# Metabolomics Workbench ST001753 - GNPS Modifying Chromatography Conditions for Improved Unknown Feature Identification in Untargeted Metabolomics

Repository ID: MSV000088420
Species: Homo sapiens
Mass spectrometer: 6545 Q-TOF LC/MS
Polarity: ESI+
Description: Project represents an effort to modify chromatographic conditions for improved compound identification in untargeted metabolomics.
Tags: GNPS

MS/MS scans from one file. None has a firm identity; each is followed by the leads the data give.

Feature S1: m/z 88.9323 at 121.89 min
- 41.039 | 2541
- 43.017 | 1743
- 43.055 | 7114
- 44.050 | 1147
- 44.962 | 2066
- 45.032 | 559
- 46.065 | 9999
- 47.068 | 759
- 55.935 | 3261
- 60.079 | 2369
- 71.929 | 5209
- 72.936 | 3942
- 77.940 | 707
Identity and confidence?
Reads as iron adduct ion (FeHO2+).

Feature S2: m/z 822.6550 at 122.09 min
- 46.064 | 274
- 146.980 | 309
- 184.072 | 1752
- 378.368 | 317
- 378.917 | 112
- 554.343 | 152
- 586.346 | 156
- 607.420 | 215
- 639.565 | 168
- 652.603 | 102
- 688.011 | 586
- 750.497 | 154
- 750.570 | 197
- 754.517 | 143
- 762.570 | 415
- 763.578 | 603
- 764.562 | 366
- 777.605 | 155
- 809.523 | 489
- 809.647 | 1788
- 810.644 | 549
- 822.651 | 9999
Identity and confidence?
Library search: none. Formula: undetermined. Mass differences fit C3H9N to 763.578. By mass alone: 46.064 C2H8N+.

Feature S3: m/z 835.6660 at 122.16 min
- 151.071 | 216
- 357.061 | 115
- 430.908 | 72
- 480.213 | 165
- 538.480 | 116
- 565.673 | 58
- 608.865 | 309
- 652.594 | 333
- 757.413 | 92
- 776.526 | 85
- 776.592 | 1302 C44H84NNaO6P+
- 777.590 | 213 C43H83N2NaO6P+
- 777.834 | 93
- 809.634 | 246
- 835.664 | 9999 precursor
Best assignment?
Probably SM 42:2;O2, C47H93N2O6P, as [M+Na]+.

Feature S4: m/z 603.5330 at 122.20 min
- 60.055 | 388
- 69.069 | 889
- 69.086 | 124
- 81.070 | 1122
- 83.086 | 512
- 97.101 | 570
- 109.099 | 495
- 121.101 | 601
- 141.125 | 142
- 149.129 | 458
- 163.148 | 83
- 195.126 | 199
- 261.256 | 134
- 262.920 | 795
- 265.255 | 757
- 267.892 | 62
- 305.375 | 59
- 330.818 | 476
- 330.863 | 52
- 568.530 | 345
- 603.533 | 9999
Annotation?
Best ion formula, uncertain: C39H71O4+.

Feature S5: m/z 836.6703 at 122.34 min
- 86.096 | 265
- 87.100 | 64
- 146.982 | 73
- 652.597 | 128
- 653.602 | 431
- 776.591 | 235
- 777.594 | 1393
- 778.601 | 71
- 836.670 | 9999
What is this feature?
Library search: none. Formula: undetermined. Mass differences fit C3H9N to 777.594. By mass alone: 86.096 C5H12N+.

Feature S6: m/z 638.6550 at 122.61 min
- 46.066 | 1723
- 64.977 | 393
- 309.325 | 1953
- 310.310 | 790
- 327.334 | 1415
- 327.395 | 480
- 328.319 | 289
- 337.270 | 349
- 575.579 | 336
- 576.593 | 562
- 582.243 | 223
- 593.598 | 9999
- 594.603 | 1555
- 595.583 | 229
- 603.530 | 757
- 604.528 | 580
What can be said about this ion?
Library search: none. Formula candidates: C40H84N3O2+ (score 0.14, explains 59%). Mass differences fit C2H7N to 593.598.

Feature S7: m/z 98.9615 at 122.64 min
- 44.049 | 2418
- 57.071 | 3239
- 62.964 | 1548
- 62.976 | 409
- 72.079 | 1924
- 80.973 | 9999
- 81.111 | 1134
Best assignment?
Reads as inorganic or metal-containing ion.

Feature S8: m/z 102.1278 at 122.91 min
- 41.039 | 1195 C3H5+
- 43.054 | 363
- 44.049 | 1100 C2H6N+
- 46.029 | 579
- 46.065 | 4836 C2H8N+
- 57.070 | 443 C4H9+
- 58.065 | 9999 C3H8N+
- 72.080 | 1283 C4H10N+
- 72.936 | 220
- 74.096 | 4587 C4H12N+
- 102.127 | 5639 precursor
Annotation?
[M+H]+ of C6H15N, probably Triethylamine, CCN(CC)CC. Likely class: Organonitrogen compounds.
Ranked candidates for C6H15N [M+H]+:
- Triethylamine, CCN(CC)CC, p=0.80
- none of these, p=0.20

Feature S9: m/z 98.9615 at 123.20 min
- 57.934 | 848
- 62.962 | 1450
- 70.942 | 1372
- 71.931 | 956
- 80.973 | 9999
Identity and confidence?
Reads as inorganic or metal-containing ion.

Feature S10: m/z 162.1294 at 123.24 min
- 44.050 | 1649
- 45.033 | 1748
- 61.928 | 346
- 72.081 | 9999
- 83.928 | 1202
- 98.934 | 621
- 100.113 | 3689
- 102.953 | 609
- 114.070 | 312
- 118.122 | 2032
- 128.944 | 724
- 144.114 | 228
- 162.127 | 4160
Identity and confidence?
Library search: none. Formula: undetermined. By mass alone: 72.081 C4H10N+, 44.050 C2H6N+.

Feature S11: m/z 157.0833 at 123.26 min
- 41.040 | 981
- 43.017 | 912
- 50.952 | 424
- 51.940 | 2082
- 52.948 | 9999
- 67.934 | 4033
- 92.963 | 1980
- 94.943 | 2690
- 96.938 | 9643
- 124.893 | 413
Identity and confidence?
Reads as inorganic or metal-containing ion.

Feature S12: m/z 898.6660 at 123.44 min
- 86.095 | 147
- 146.979 | 280
- 247.196 | 82
- 269.224 | 197
- 490.224 | 141
- 567.110 | 86
- 577.497 | 102
- 601.515 | 95
- 609.899 | 173
- 624.502 | 227
- 626.826 | 211
- 664.409 | 92
- 686.619 | 367
- 715.531 | 244
- 715.595 | 245
- 729.548 | 175
- 740.527 | 154
- 830.456 | 163
- 839.593 | 1654 C49H85NaO7P+
- 840.585 | 257 C48H84NNaO7P+
- 867.521 | 232
- 898.664 | 9999 precursor
Annotation?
Best ion formula, uncertain: C52H94NNaO7P+. This scan alone may not settle the call.

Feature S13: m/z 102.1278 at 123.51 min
- 41.039 | 628 C3H5+
- 43.054 | 242
- 44.050 | 1766 C2H6N+
- 46.065 | 5556 C2H8N+
- 57.070 | 388
- 57.934 | 283
- 58.065 | 9999 C3H8N+
- 70.066 | 247
- 72.045 | 352
- 72.081 | 1445 C4H10N+
- 73.087 | 201
- 73.938 | 256
- 74.097 | 6406 C4H12N+
- 87.067 | 227
- 102.128 | 6435 precursor
Which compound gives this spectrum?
[M+H]+ of C6H15N, probably Triethylamine, CCN(CC)CC. Likely class: Organonitrogen compounds.
Ranked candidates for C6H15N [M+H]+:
- Triethylamine, CCN(CC)CC, p=0.80
- none of these, p=0.20

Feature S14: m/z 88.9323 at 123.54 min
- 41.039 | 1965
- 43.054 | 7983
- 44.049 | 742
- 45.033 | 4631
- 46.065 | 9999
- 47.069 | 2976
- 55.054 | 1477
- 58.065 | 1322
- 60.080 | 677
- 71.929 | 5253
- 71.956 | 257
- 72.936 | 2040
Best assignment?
Reads as iron adduct ion (FeHO2+).

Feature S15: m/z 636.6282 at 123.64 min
- 64.976 | 2119
- 97.104 | 2066
- 158.075 | 1459
- 200.954 | 894
- 226.952 | 1503
- 247.239 | 954
- 250.251 | 4731 C17H32N+
- 264.267 | 6435 C18H34N+
- 265.269 | 1182
- 282.275 | 2514
- 335.967 | 1085
- 364.872 | 345
- 365.872 | 1083
- 547.231 | 1301
- 573.518 | 391
- 581.224 | 2178
- 600.599 | 1723
- 601.614 | 818
- 605.080 | 457
- 618.543 | 550
- 618.619 | 9999 C41H80NO2+
- 619.616 | 1899
What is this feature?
Probably Cer 41:1;O2, C41H81NO3, as [M+H]+.

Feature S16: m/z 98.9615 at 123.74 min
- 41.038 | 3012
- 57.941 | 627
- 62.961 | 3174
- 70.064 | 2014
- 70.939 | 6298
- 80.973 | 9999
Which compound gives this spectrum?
Reads as inorganic or metal-containing ion.

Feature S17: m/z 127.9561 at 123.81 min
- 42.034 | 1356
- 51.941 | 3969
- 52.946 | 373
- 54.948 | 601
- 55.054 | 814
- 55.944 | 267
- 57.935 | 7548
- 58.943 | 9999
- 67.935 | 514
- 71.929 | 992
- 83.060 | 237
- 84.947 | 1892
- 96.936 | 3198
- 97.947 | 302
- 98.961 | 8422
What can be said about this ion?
Reads as inorganic or metal-containing ion.

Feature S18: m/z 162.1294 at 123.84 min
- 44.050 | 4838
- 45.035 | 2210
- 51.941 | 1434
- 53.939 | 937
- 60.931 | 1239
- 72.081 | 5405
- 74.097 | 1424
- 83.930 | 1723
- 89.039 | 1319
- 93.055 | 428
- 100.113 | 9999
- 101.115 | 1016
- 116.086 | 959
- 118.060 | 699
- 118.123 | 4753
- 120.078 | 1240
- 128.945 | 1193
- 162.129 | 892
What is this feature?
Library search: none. Formula: undetermined. By mass alone: 89.039 C7H5+, 74.097 C4H12N+, 72.081 C4H10N+, 44.050 C2H6N+.

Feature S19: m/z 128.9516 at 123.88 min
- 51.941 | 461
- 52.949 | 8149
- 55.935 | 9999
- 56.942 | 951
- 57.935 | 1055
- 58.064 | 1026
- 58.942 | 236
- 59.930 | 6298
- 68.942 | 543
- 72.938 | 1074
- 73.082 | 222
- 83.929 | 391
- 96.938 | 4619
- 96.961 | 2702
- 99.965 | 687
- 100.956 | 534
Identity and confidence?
Reads as inorganic or metal-containing ion.

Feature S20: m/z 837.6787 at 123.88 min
- 185.073 | 374
- 226.955 | 206
- 485.316 | 85
- 543.086 | 78
- 582.701 | 65
- 654.584 | 148
- 654.616 | 126
- 702.861 | 91
- 778.603 | 1418 C44H86NNaO6P+
- 779.585 | 114
- 830.653 | 115
- 837.679 | 9999 precursor
Which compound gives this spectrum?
Probably SM 42:1;O2, C47H95N2O6P, as [M+Na]+.

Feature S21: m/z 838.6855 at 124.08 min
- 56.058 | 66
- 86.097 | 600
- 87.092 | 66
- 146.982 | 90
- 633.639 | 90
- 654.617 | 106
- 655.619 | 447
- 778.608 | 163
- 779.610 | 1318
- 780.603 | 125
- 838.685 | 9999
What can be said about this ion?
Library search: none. Formula: undetermined. Mass differences fit C3H9N to 779.610. By mass alone: 86.097 C5H12N+.

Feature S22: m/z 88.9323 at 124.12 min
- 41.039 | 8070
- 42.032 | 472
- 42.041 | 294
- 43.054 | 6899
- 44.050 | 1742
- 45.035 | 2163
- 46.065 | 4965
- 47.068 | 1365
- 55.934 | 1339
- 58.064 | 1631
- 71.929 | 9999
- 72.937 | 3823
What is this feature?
Reads as iron adduct ion (FeHO2+).
